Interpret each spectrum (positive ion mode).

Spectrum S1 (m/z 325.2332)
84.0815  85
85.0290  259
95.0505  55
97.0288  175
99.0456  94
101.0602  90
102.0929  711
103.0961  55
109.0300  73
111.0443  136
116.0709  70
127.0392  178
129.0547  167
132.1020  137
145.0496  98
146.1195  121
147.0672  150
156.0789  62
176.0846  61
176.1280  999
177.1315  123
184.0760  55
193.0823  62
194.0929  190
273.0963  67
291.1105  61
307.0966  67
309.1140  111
Best ion formula, uncertain: C14H33N2O6+. This ion alone may not settle the call. Confidence 0.54. tR 0.6 min.
Peaks: 84.0815 = C5H10N+ | 85.0290 = C4H5O2+ | 97.0288 = C5H5O2+ | 101.0602 = C5H9O2+ | 111.0443 = C6H7O2+ | 116.0709 = C5H10NO2+ | 127.0392 = C6H7O3+ (C8H26N2O3 lost) | 129.0547 = C6H9O3+ (C8H24N2O3 lost) | 132.1020 = C6H14NO2+ (C8H19NO4 lost) | 145.0496 = C6H9O4+ (C8H24N2O2 lost) | 147.0672 = C9H9NO+• | 176.1280 = C8H18NO3+ (C6H15NO3 lost)

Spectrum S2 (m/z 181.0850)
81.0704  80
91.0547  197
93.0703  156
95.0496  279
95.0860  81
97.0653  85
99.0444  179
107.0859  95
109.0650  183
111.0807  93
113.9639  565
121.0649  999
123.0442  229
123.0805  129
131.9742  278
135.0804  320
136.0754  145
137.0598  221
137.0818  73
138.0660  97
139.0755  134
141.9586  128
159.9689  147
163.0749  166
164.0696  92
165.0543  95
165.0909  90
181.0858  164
Best ion formula, uncertain: C10H13O3+. Confidence 0.67. tR 0.7 min.
Peaks: 81.0704 = C6H9+ (C4H4O3 lost) | 91.0547 = C7H7+ (C3H6O3 lost) | 93.0703 = C7H9+ (C3H4O3 lost) | 95.0496 = C6H7O+ (C4H6O2 lost) | 95.0860 = C7H11+ (C3H2O3 lost) | 97.0653 = C6H9O+ (C4H4O2 lost) | 99.0444 = C5H7O2+ (C5H6O lost) | 107.0859 = C8H11+ (C2H2O3 lost) | 109.0650 = C7H9O+ (C3H4O2 lost) | 111.0807 = C7H11O+ (C3H2O2 lost) | 121.0649 = C8H9O+ (C2H4O2 lost) | 123.0442 = C7H7O2+ (C3H6O lost) | 135.0804 = C9H11O+ (CH2O2 lost) | 137.0598 = C8H9O2+ (C2H4O lost) | 139.0755 = C8H11O2+ (C2H2O lost) | 163.0749 = C10H11O2+ (H2O lost) | 165.0543 = C9H9O3+ (CH4 lost) | 181.0858 = C10H13O3+ (precursor)

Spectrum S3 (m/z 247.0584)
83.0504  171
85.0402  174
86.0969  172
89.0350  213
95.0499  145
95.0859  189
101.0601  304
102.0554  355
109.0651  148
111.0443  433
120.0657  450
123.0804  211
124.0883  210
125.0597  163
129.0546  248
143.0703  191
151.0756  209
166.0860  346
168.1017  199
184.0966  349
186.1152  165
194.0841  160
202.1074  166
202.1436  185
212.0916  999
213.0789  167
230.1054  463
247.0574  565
Small ions: 120.0657 C4H10NO3+, 111.0443 C6H7O2+, 109.0651 C7H9O+, 102.0554 C4H8NO2+, 101.0601 C5H9O2+, 95.0859 C7H11+, 95.0499 C6H7O+, 86.0969 C5H12N+, 85.0402 C3H5N2O+. No confident formula. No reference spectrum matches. tR 0.7 min.

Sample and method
Source given for the study: environmental samples
Acquired on: Q-Exactive
Preparation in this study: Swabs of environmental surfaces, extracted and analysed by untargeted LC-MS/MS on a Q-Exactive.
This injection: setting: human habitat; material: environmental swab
Data set: MS Human Habitat Group 2
Accession: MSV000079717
